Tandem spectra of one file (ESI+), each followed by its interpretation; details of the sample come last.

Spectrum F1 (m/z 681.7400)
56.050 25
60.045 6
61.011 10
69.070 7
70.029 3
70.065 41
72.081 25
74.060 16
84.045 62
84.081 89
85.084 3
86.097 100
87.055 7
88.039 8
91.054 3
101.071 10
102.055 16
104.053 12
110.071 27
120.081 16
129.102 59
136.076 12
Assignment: Unknown. It comes off at 268 s.

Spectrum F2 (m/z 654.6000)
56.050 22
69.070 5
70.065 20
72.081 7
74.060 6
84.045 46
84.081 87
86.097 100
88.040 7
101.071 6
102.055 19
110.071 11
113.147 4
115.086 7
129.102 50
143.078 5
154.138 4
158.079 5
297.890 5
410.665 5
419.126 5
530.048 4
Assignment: Unassigned. It comes off at 268 s.

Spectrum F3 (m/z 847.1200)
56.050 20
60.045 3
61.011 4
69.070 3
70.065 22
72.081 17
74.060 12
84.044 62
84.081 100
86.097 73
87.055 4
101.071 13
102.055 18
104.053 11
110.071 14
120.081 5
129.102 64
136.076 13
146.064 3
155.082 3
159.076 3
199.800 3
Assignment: Not annotated. It comes off at 269 s.

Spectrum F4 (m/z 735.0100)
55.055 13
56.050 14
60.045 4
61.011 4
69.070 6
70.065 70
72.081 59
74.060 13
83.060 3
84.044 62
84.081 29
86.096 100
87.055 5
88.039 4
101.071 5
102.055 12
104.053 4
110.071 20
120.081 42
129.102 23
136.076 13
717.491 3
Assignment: Unassigned. It comes off at 291 s.

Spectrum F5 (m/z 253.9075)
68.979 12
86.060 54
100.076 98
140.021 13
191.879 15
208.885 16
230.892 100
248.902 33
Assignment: Not annotated. It comes off at 305 s.

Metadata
Sample origin: Mus musculus
Instrument: Q Exactive
Sex: female
Extract: methanol-water (1:1)
Method: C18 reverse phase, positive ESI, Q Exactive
Material: bladder
Title: ABX 3D Mouse Plates 17-21
MassIVE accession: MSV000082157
